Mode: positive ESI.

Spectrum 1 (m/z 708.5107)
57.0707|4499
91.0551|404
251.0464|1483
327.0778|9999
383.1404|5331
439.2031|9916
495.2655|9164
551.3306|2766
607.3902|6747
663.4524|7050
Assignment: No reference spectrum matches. Candidate ion formulas, none certain: C44H71NO4P+ (score 0.11, explains 92%). By mass alone: 57.0707 C4H9+. Retention 11.1 min.

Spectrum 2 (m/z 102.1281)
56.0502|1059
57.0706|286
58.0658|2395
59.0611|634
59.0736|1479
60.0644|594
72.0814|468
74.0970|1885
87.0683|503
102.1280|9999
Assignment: Tentatively Triethylamine, CCN(CC)CC (C6H15N, [M+H]+). Class: Organonitrogen compounds. (p = 0.58). Retention 11.3 min.
Fragment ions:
- 102.1280 C6H16N+ precursor
- 74.0970 C4H12N+
- 72.0814 C4H10N+
- 58.0658 C3H8N+
- 57.0706 C4H9+
Ranked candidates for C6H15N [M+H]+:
- Triethylamine, CCN(CC)CC (0.58)
- N,N-dimethylbutylamine, CCCCN(C)C (0.04)
- hexylamine, CCCCCCN (0.03)
- not listed (0.35)

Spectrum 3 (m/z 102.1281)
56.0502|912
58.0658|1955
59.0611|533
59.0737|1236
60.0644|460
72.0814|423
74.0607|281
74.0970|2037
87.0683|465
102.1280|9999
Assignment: Tentatively Triethylamine, CCN(CC)CC (C6H15N, [M+H]+). Class: Organonitrogen compounds. (p = 0.58). Retention 11.5 min.
Fragment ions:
- 102.1280 C6H16N+ precursor
- 74.0970 C4H12N+
- 72.0814 C4H10N+
- 58.0658 C3H8N+
Ranked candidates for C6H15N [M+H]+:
- Triethylamine, CCN(CC)CC (0.58)
- N,N-dimethylbutylamine, CCCCN(C)C (0.04)
- hexylamine, CCCCCCN (0.03)
- not listed (0.35)

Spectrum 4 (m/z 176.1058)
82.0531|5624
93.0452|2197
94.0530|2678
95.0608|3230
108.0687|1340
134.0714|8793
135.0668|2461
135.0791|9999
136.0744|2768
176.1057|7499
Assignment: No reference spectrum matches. No confident formula. By mass alone: 135.0668 C6H7N4+, 134.0714 C7H8N3+. Retention 11.0 min.

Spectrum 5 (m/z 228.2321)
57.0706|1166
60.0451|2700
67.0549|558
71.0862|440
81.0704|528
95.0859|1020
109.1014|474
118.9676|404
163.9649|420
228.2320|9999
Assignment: Likely formula C14H29NO ([M+H]+, ion C14H30NO+). (p = 0.86). Retention 11.4 min.
Fragment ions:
- 228.2320 C14H30NO+ precursor
- 109.1014 C8H13+
- 95.0859 C7H11+
- 81.0704 C6H9+
- 71.0862 C5H11+
- 67.0549 C5H7+
- 60.0451 C2H6NO+
- 57.0706 C4H9+
Ranked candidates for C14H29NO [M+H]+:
- Tetradecanamide, CCCCCCCCCCCCCC(N)=O (0.15)
- N-dodecylacetamide, CCCCCCCCCCCCNC(C)=O (0.07)
- not listed (0.78)

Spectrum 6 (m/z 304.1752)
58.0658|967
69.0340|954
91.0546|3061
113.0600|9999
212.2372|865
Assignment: [M+NH4]+ of C14H22O6, probably C=C(C)C(=O)OCCOCCOCCOC(=O)C(=C)C. Class: Carboxylic acids and derivatives. (p = 0.75). Retention 11.1 min.
Fragment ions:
- 113.0600 C6H9O2+ from *CCOC(=O)C(=C)C
- 91.0546 C7H7+
- 69.0340 C4H5O+ from *C(=O)C(=C)C
Ranked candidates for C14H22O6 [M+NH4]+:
- C=C(C)C(=O)OCCOCCOCCOC(=O)C(=C)C (0.75)
- not listed (0.25)

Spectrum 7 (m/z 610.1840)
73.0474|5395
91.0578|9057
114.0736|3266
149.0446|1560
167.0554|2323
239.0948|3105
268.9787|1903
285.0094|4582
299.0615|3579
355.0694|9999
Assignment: Reads as siloxane background ion. (p = 0.95). Retention 11.1 min.

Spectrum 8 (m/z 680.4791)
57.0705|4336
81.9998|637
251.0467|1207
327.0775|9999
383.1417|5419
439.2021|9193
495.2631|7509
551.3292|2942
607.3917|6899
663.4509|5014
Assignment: [M+NH4]+ of C42H63O4P, probably Tris(2,4-di-tert-butylphenyl)phosphate, CC(C)(C)c1ccc(OP(=O)(Oc2ccc(C(C)(C)C)cc2C(C)(C)C)Oc2ccc(C(C)(C)C)cc2C(C)(C)C)c(C(C)(C)C)c1. Class: Organic phosphoric acids and derivatives. (p = 0.70). Retention 11.3 min.
Fragment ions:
- 607.3917 C38H56O4P+
- 551.3292 C34H48O4P+
- 383.1417 C22H24O4P+
- 327.0775 C18H16O4P+
- 251.0467 C12H12O4P+
- 57.0705 C4H9+ from *C(C)(C)C
Ranked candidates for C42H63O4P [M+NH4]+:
- Tris(2,4-di-tert-butylphenyl)phosphate, CC(C)(C)c1ccc(OP(=O)(Oc2ccc(C(C)(C)C)cc2C(C)(C)C)Oc2ccc(C(C)(C)C)cc2C(C)(C)C)c(C(C)(C)C)c1 (0.70)
- not listed (0.30)

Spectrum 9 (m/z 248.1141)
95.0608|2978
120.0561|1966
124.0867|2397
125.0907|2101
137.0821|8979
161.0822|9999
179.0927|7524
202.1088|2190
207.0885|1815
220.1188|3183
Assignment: Best ion formula, uncertain: C11H14N5O2+. (p = 0.61). Retention 11.1 min.
Fragment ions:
- 220.1188 C10H14N5O+
- 207.0885 C9H11N4O2+
- 202.1088 C10H12N5+
- 179.0927 C8H11N4O+
- 161.0822 C8H9N4+
- 137.0821 C6H9N4+
- 124.0867 C6H10N3+
- 120.0561 C6H6N3+
- 95.0608 C5H7N2+

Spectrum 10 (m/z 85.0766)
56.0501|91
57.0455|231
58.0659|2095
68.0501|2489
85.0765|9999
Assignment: Likely formula C4H8N2 ([M+H]+, ion C4H9N2+). (p = 0.71). Retention 11.0 min.
Fragment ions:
- 85.0765 C4H9N2+ precursor
- 68.0501 C4H6N+
- 58.0659 C3H8N+
- 57.0455 C2H5N2+
Ranked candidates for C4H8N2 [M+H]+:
- 4-aminobutanenitrile, N#CCCCN (0.11)
- 2-methylpropane-1,3-diimine, CC(C=N)C=N (0.04)
- not listed (0.85)

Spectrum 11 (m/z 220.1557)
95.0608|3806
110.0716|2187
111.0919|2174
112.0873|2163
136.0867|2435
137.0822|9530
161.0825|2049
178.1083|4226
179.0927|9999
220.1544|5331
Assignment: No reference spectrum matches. No confident formula. Losses from the precursor: C3H6 to 178.1083, C3H9N to 161.0825. By mass alone: 161.0825 C8H9N4+, 136.0867 C7H10N3+, 112.0873 C5H10N3+, 111.0919 C6H11N2+, 110.0716 C5H8N3+, 95.0608 C5H7N2+. Possible markers: 110.0716 (histidine immonium). Retention 11.0 min.

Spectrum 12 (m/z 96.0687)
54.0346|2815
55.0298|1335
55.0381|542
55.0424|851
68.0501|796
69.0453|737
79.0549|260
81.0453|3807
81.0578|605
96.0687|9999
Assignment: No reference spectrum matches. No confident formula. By mass alone: 81.0453 C4H5N2+, 69.0453 C3H5N2+, 68.0501 C4H6N+, 55.0298 C2H3N2+, 54.0346 C3H4N+. Retention 11.1 min.

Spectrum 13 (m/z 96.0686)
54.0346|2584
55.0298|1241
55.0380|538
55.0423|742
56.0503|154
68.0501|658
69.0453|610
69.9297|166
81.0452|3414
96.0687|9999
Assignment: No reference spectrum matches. No confident formula. By mass alone: 81.0452 C4H5N2+, 69.0453 C3H5N2+, 68.0501 C4H6N+, 55.0298 C2H3N2+, 54.0346 C3H4N+. Retention 11.3 min.

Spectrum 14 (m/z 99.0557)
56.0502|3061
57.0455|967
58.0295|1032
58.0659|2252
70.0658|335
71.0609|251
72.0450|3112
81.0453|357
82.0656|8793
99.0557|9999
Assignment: Likely formula C4H6N2O ([M+H]+, ion C4H7N2O+). Retention 11.5 min.

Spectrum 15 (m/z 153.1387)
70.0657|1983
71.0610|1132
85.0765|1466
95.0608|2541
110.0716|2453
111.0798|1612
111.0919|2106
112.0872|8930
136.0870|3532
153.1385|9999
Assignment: Best ion formula, uncertain: C9H17N2+. Retention 11.2 min.

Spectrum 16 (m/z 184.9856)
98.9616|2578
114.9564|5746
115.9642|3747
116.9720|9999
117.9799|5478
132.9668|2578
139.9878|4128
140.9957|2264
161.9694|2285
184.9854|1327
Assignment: Reads as inorganic or metal-containing ion. (p = 0.80). Retention 11.4 min.

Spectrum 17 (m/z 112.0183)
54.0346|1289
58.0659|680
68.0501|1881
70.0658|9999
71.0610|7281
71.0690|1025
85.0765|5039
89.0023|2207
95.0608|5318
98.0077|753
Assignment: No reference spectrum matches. No confident formula. Retention 11.0 min.

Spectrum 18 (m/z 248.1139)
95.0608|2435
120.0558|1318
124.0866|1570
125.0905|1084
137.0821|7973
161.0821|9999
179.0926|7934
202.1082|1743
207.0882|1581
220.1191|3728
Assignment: Best ion formula, uncertain: C11H14N5O2+. (p = 0.61). Retention 11.5 min.
Fragment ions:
- 220.1191 C10H14N5O+
- 207.0882 C9H11N4O2+
- 179.0926 C8H11N4O+
- 161.0821 C8H9N4+
- 137.0821 C6H9N4+
- 124.0866 C6H10N3+
- 120.0558 C6H6N3+
- 95.0608 C5H7N2+

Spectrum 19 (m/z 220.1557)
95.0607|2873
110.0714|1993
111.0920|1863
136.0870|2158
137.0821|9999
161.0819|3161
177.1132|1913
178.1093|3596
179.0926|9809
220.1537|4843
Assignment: Best ion formula, uncertain: C11H18N5+. (p = 0.52). Retention 11.5 min.
Fragment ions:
- 220.1537 C11H18N5+ precursor
- 178.1093 C8H12N5+
- 161.0819 C8H9N4+
- 137.0821 C6H9N4+
- 136.0870 C7H10N3+
- 111.0920 C6H11N2+
- 110.0714 C5H8N3+
- 95.0607 C5H7N2+

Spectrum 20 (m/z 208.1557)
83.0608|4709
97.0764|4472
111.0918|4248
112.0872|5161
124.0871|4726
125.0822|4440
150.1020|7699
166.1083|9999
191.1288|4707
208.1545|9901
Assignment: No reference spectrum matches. No confident formula. Losses from the precursor: NH3 to 191.1288, C3H6 to 166.1083. By mass alone: 125.0822 C5H9N4+, 124.0871 C6H10N3+, 112.0872 C5H10N3+, 111.0918 C6H11N2+, 97.0764 C5H9N2+, 83.0608 C4H7N2+. Retention 11.3 min.

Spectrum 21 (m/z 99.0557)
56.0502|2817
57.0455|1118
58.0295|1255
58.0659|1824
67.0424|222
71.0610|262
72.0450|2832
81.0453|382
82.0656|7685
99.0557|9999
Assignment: Likely formula C4H6N2O ([M+H]+, ion C4H7N2O+). Retention 10.9 min.

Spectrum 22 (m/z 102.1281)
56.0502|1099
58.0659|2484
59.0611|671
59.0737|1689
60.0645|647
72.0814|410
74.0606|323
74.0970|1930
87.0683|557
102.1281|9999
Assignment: Tentatively Triethylamine, CCN(CC)CC (C6H15N, [M+H]+). Class: Organonitrogen compounds. (p = 0.57). Retention 10.9 min.
Fragment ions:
- 102.1281 C6H16N+ precursor
- 74.0970 C4H12N+
- 72.0814 C4H10N+
- 58.0659 C3H8N+
Ranked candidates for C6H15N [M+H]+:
- Triethylamine, CCN(CC)CC (0.57)
- N,N-dimethylbutylamine, CCCCN(C)C (0.04)
- hexylamine, CCCCCCN (0.03)
- not listed (0.36)

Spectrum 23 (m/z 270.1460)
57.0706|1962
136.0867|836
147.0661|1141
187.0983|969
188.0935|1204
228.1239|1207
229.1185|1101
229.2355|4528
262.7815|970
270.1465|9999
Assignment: Best ion formula, uncertain: C13H16N7+. This scan alone may not settle the call. Retention 11.2 min.

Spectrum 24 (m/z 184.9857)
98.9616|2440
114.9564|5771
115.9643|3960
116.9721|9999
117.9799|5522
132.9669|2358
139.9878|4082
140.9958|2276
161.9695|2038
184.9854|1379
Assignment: Reads as inorganic or metal-containing ion. (p = 0.80). Retention 11.0 min.

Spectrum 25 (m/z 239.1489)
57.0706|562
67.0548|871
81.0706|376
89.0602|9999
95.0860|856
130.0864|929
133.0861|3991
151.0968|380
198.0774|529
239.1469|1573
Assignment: [M+H]+ of C10H22O6, probably pentaethylene glycol, OCCOCCOCCOCCOCCO. Class: Organooxygen compounds. (p = 0.88). Retention 11.1 min.
Fragment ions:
- 239.1469 C10H23O6+ precursor
- 133.0861 C6H13O3+ from *CCOCCOCCO
- 95.0860 C7H11+
- 89.0602 C4H9O2+ from *CCOCCO
- 67.0548 C5H7+
- 57.0706 C4H9+
Ranked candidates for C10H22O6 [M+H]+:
- pentaethylene glycol, OCCOCCOCCOCCOCCO (0.88)
- not listed (0.12)

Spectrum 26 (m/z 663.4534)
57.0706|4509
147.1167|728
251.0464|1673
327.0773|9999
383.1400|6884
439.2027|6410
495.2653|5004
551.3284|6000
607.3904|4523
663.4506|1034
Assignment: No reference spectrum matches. No confident formula. By mass alone: 147.1167 C11H15+, 57.0706 C4H9+. Retention 11.3 min.

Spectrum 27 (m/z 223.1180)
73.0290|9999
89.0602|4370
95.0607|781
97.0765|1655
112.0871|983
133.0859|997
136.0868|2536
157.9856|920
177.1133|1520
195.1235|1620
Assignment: [M+H]+ of C9H18O6, probably 2-[2-[2-(2-hydroxyethoxy)ethoxy]ethoxy]ethyl formate, O=COCCOCCOCCOCCO. (p = 0.74). Retention 11.0 min.
Fragment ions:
- 195.1235 C8H19O5+
- 177.1133 C8H17O4+
- 133.0859 C6H13O3+ from *CCOCCOCCO
- 89.0602 C4H9O2+ from *CCOCCO
- 73.0290 C3H5O2+
Ranked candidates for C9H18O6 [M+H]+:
- 2-[2-[2-(2-hydroxyethoxy)ethoxy]ethoxy]ethyl formate, O=COCCOCCOCCOCCO (0.74)
- not listed (0.26)

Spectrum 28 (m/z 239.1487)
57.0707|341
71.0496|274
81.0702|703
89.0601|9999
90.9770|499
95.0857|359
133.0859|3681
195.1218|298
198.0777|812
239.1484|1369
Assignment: [M+H]+ of C10H22O6, probably pentaethylene glycol, OCCOCCOCCOCCOCCO. Class: Organooxygen compounds. (p = 0.88). Retention 11.3 min.
Fragment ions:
- 239.1484 C10H23O6+ precursor
- 133.0859 C6H13O3+ from *CCOCCOCCO
- 89.0601 C4H9O2+ from *CCOCCO
- 81.0702 C6H9+
Ranked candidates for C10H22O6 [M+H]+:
- pentaethylene glycol, OCCOCCOCCOCCOCCO (0.88)
- not listed (0.12)

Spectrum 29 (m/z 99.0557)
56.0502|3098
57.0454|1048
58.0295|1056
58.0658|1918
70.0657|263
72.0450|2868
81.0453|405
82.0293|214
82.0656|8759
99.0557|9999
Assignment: Likely formula C4H6N2O ([M+H]+, ion C4H7N2O+). Retention 11.3 min.

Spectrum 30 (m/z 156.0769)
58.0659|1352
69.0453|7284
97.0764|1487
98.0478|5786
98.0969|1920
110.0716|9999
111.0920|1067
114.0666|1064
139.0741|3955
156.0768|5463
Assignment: [M+H]+ of C6H9N3O2, probably histidine, NC(Cc1c[nH]cn1)C(=O)O. (p = 0.75). Retention 11.1 min.
Fragment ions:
- 156.0768 C6H10N3O2+ precursor
- 139.0741 C6H9N3O+•
- 114.0666 C4H8N3O+
- 110.0716 C5H8N3+ histidine immonium
- 97.0764 C5H9N2+
- 69.0453 C3H5N2+
- 58.0659 C3H8N+
Ranked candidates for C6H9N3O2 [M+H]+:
- histidine, NC(Cc1c[nH]cn1)C(=O)O (0.75)
- not listed (0.25)

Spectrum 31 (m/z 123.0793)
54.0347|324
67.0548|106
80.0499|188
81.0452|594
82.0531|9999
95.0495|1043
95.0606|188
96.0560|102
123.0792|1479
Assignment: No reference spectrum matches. No confident formula. Losses from the precursor: C2H4 to 95.0495. By mass alone: 95.0495 C6H7O+, 81.0452 C4H5N2+. Retention 11.1 min.

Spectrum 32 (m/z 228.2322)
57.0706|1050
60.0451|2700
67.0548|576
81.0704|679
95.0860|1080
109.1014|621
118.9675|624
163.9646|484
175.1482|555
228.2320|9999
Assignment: Likely formula C14H29NO ([M+H]+, ion C14H30NO+). (p = 0.86). Retention 11.1 min.
Fragment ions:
- 228.2320 C14H30NO+ precursor
- 109.1014 C8H13+
- 95.0860 C7H11+
- 81.0704 C6H9+
- 67.0548 C5H7+
- 60.0451 C2H6NO+
- 57.0706 C4H9+
Ranked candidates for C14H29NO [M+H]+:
- Tetradecanamide, CCCCCCCCCCCCCC(N)=O (0.15)
- N-dodecylacetamide, CCCCCCCCCCCCNC(C)=O (0.07)
- not listed (0.78)

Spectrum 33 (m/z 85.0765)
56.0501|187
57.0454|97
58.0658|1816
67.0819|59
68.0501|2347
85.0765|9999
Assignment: Likely formula C4H8N2 ([M+H]+, ion C4H9N2+). (p = 0.71). Retention 11.2 min.
Fragment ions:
- 85.0765 C4H9N2+ precursor
- 68.0501 C4H6N+
- 58.0658 C3H8N+
- 57.0454 C2H5N2+
- 56.0501 C3H6N+
Ranked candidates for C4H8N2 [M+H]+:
- 4-aminobutanenitrile, N#CCCCN (0.11)
- 2-methylpropane-1,3-diimine, CC(C=N)C=N (0.04)
- not listed (0.85)

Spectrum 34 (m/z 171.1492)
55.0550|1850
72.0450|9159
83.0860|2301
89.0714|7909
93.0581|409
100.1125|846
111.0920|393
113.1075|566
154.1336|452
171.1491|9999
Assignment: Likely formula C9H18N2O ([M+H]+, ion C9H19N2O+). (p = 0.89). Retention 11.4 min.
Fragment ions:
- 171.1491 C9H19N2O+ precursor
- 113.1075 C6H13N2+
- 111.0920 C6H11N2+
- 100.1125 C6H14N+
- 89.0714 C3H9N2O+
- 83.0860 C6H11+
- 72.0450 C3H6NO+
- 55.0550 C4H7+
Ranked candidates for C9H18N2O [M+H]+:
- 3-Cyclohexyl-1,1-dimethylurea, CN(C)C(=O)NC1CCCCC1 (0.28)
- not listed (0.72)

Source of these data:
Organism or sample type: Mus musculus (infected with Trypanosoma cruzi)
Acquired on: Q Exactive
Study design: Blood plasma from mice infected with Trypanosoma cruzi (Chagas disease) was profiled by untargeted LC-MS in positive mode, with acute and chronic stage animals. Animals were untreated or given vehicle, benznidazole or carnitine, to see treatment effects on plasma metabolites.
Treatment: untreated
Method: polar C18, positive mode, Q Exactive
Extract: methanol (100%)
Material: blood plasma
Latitude and longitude as deposited: 35.19 N, 97.44 W
Health: chronic Chagas disease
Project: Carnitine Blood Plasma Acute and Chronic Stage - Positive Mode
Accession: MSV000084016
